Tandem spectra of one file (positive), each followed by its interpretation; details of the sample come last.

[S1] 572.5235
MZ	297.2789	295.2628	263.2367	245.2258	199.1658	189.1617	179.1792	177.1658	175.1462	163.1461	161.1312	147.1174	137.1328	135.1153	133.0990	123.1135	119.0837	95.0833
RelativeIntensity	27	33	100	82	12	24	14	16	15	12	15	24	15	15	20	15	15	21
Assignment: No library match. Tentative formulas, best first: C34H70NO5+ (score 0.53, explains 53%). The first would be C34H66O5 as [M+NH4]+. Under C34H70NO5+: fragment formulas: 297.2789 C19H37O2+, 295.2628 C19H35O2+, 263.2367 C18H31O+, 245.2258 C18H29+, 179.1792 C13H23+, 161.1312 C12H17+, 147.1174 C11H15+, 137.1328 C10H17+. RT 11.4 min.

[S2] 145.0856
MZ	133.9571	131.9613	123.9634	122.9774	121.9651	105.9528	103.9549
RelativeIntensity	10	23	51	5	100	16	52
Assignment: Best ion formula, uncertain: C7H13O3+. Much of the strong signal is not assigned to this ion. RT 11.0 min.

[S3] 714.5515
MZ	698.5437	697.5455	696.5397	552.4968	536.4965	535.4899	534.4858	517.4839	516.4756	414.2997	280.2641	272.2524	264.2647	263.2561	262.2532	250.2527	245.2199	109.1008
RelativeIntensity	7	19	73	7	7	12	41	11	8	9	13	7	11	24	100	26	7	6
annotation	-	-	C40H74NO8+ loss of H2O	C34H66NO4+	-	-	C34H64NO3+	-	C34H62NO2+	-	C18H34NO+	-	-	-	C18H32N+	C17H32N+	-	C8H13+
Assignment: A weak lead: HexCer 34:2;O3, C40H75NO9, [M+H]+. RT 11.4 min.

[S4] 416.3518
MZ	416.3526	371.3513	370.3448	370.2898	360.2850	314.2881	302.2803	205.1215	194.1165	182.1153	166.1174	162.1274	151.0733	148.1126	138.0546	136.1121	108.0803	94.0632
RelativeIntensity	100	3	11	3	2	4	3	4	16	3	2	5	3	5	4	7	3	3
annotation	C27H46NO2+ (precursor)	-	C26H44N+ loss of CH2O2	-	-	-	-	C13H17O2+	C11H16NO2+	-	-	C11H16N+	-	C10H14N+	C7H8NO2+	C9H14N+	C7H10N+	-
Assignment: Ion C27H46NO2+, likely [M+H]+ of C27H45NO2; structure open. RT 11.4 min.

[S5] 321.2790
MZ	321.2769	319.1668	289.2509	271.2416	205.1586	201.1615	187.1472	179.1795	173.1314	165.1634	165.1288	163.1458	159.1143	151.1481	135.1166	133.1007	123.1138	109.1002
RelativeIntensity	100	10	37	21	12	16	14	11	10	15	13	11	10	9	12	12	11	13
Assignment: Best ion formula, uncertain: C21H37O2+. RT 11.1 min.

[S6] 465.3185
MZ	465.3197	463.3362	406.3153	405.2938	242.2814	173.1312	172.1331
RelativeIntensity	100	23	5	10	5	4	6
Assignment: The ion is C25H46NaO6+. Another ion of the same compound would help confirm this. RT 11.3 min.

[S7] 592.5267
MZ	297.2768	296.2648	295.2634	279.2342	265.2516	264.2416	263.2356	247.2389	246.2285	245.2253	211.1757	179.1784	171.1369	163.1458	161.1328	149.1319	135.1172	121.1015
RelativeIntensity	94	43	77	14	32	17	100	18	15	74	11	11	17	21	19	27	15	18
annotation	C19H37O2+	-	C19H35O2+	-	C18H33O+	-	C18H31O+	-	-	C18H29+	-	C13H23+	C10H19O2+	-	C12H17+	C11H17+	C10H15+	C9H13+
Assignment: Best ion formula, uncertain: C35H71NNaO4+. Another ion of the same compound would help confirm this. RT 11.3 min.

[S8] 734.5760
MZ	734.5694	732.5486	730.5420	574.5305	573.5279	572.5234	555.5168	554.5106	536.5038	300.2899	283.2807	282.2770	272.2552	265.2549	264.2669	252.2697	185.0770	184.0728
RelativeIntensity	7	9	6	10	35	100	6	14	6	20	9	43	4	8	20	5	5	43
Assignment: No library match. No confident formula. Losses from the precursor: C6H10O5 to 572.5234, C6H12O6 to 554.5106. RT 11.4 min.

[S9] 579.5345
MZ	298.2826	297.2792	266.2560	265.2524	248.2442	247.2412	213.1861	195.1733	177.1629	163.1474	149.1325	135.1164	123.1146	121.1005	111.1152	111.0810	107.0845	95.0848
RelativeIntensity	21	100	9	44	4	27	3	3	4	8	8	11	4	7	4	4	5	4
annotation	-	C19H37O2+	-	C18H33O+	-	C18H31+	-	-	C13H21+	C12H19+	C11H17+	C10H15+	-	C9H13+	-	C7H11O+	C8H11+	C7H11+
Assignment: Best ion formula, uncertain: C37H71O4+. RT 11.2 min.

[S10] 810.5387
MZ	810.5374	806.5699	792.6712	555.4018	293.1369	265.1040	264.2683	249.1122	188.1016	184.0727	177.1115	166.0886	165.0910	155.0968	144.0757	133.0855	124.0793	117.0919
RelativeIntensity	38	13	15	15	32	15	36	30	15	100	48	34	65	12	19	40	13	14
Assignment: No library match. No confident formula. Fragments with one fitting formula: 144.0757 C5H10N3O2+. RT 11.5 min.

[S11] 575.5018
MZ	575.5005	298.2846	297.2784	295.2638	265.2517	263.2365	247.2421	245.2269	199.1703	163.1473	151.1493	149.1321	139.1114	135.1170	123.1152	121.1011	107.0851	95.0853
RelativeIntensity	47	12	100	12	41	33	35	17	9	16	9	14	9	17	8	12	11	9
annotation	C35H68NaO4+ (precursor)	-	C19H37O2+	C19H35O2+	C18H33O+	C18H31O+	C18H31+	C18H29+	-	C12H19+	-	C11H17+	C9H15O+	C10H15+	-	C9H13+	C8H11+	C7H11+
Assignment: Ion C35H68NaO4+, likely [M+Na]+ of C35H68O4; structure open. Likely class: Fatty Acyls. A better scan would help confirm this. RT 11.2 min.
Candidates for C35H68O4 [M+Na]+, with the chance of each: 3-hexadecanoyloxypropyl hexadecanoate, CCCCCCCCCCCCCCCC(=O)OCCCOC(=O)CCCCCCCCCCCCCCC: 0.05 | 2-hexadecanoyloxypropyl hexadecanoate, CCCCCCCCCCCCCCCC(=O)OCC(C)OC(=O)CCCCCCCCCCCCCCC: 0.03 | methyl 18-hexadecanoyloxyoctadecanoate, CCCCCCCCCCCCCCCC(=O)OCCCCCCCCCCCCCCCCCC(=O)OC: 0.03 | none of these: 0.89

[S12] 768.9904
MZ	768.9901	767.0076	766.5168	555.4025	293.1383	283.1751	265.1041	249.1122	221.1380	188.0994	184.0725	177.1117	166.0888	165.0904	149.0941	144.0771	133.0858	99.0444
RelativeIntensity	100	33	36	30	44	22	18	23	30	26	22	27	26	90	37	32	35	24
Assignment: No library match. No confident formula. Fragments with one fitting formula: 133.0858 C6H13O3+, 99.0444 C5H7O2+. Possible markers: 133.0858 (polyethylene glycol unit). RT 11.5 min.

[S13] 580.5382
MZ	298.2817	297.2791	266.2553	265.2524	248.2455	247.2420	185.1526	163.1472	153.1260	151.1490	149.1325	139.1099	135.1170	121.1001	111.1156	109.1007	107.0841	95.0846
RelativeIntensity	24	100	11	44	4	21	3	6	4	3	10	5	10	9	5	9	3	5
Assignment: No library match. No confident formula. Fragments with one fitting formula: 163.1472 C12H19+, 149.1325 C11H17+, 135.1170 C10H15+, 121.1001 C9H13+, 109.1007 C8H13+. RT 10.9 min.

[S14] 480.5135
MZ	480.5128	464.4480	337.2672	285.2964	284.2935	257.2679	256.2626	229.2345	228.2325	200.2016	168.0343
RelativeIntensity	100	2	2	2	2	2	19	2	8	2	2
annotation	C32H66NO+ (precursor)	-	-	-	C18H38NO+	-	C16H34NO+	-	C14H30NO+	C12H26NO+	-
Assignment: Ion C32H66NO+, likely [M+H]+ of C32H65NO; structure open. RT 10.9 min.
Candidates for C32H65NO [M+H]+, with the chance of each: N-octadecyltetradecanamide, CCCCCCCCCCCCCCCCCCNC(=O)CCCCCCCCCCCCC: 0.46 | N-hexadecylhexadecanamide, CCCCCCCCCCCCCCCCNC(=O)CCCCCCCCCCCCCCC: 0.16 | none of these: 0.38

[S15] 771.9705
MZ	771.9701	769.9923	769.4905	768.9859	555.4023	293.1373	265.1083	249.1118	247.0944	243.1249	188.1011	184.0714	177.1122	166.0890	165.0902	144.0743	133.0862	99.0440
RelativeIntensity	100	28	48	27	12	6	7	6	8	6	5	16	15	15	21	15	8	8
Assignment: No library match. No confident formula. Fragments with one fitting formula: 133.0862 C6H13O3+, 99.0440 C5H7O2+. Possible markers: 133.0862 (polyethylene glycol unit). RT 11.5 min.

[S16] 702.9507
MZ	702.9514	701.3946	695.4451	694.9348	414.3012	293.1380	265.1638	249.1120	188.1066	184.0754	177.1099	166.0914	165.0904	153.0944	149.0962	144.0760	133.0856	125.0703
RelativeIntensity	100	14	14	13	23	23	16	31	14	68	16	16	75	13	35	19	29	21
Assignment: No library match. No confident formula. Fragments with one fitting formula: 149.0962 C10H13O+, 144.0760 C5H10N3O2+. RT 11.6 min.

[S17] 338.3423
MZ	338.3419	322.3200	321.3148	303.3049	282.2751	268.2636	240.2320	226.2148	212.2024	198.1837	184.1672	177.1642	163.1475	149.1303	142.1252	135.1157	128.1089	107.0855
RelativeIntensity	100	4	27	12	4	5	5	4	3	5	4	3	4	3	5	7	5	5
annotation	C22H44NO+ (precursor)	-	C22H41O+ loss of NH3	C22H39+ loss of H2O + NH3	-	C17H34NO+ loss of C5H10	C15H30NO+ loss of C7H14	C14H28NO+	-	C12H24NO+	-	C13H21+	C12H19+	-	-	C10H15+	-	C8H11+
Assignment: Ion C22H44NO+, likely [M+H]+ of C22H43NO; structure open. RT 11.2 min.

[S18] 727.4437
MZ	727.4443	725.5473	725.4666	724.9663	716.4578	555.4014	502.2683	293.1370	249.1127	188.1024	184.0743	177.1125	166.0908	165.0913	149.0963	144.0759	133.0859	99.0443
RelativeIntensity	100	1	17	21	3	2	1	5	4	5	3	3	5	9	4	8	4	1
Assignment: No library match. No confident formula. Fragments with one fitting formula: 149.0963 C10H13O+, 144.0759 C5H10N3O2+, 133.0859 C6H13O3+, 99.0443 C5H7O2+. Possible markers: 133.0859 (polyethylene glycol unit). RT 11.6 min.

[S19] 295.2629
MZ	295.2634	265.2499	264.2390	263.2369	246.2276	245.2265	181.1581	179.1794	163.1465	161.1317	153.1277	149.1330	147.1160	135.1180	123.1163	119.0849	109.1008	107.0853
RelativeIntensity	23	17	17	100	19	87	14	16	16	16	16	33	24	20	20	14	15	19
annotation	C19H35O2+ (precursor)	-	-	C18H31O+ loss of CH4O	-	C18H29+ loss of CH6O2	C12H21O+	C13H23+	-	C12H17+	C10H17O+	C11H17+	C11H15+	-	C9H15+	C9H11+	C8H13+	C8H11+
Assignment: Ion C19H35O2+, likely [M+H]+ of C19H34O2; structure open. Likely class: Fatty Acyls. RT 11.0 min.

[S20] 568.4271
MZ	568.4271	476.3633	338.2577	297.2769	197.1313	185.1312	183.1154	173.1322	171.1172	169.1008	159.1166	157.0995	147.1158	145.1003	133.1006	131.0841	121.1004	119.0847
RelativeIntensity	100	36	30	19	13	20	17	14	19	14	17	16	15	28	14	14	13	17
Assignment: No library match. No confident formula. Fragments with one fitting formula: 173.1322 C13H17+, 171.1172 C13H15+, 169.1008 C13H13+, 159.1166 C12H15+, 147.1158 C11H15+, 145.1003 C11H13+, 133.1006 C10H13+, 121.1004 C9H13+, 119.0847 C9H11+. RT 11.1 min.

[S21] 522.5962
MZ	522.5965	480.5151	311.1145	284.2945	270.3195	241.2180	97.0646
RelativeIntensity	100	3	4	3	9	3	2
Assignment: The ion is C36H76N+. A better scan would help confirm this. RT 11.2 min.

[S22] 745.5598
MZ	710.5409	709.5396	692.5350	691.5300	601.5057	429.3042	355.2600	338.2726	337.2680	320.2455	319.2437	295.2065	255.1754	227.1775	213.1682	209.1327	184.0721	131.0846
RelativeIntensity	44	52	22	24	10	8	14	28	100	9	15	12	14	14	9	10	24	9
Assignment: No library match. No confident formula. Losses from the precursor: 2 H2O to 709.5396. Fragments with one fitting formula: 131.0846 C10H11+. RT 11.1 min.

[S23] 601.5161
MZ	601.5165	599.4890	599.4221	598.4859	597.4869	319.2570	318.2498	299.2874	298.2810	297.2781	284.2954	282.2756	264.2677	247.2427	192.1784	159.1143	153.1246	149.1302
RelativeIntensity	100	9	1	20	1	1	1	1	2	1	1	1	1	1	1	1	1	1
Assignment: Best ion formula, uncertain: C37H70NaO4+. Another ion of the same compound would help confirm this. RT 11.4 min.

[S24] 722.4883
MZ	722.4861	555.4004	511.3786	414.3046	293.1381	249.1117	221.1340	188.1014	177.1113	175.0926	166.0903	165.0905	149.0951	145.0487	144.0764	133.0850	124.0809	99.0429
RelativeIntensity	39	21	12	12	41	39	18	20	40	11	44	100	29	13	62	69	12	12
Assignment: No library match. No confident formula. RT 11.6 min.

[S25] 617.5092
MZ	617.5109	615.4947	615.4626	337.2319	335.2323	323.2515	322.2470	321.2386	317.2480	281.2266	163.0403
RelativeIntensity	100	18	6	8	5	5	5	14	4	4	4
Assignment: The ion is C37H70NaO5+. A better scan would help confirm this. RT 10.9 min.

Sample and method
Organism or sample type: Homo sapiens
Mass spectrometer: maXis
Study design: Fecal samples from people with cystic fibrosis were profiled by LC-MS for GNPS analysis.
Material: feces
Clinical group: cystic fibrosis
Title: CF Fecal study
Repository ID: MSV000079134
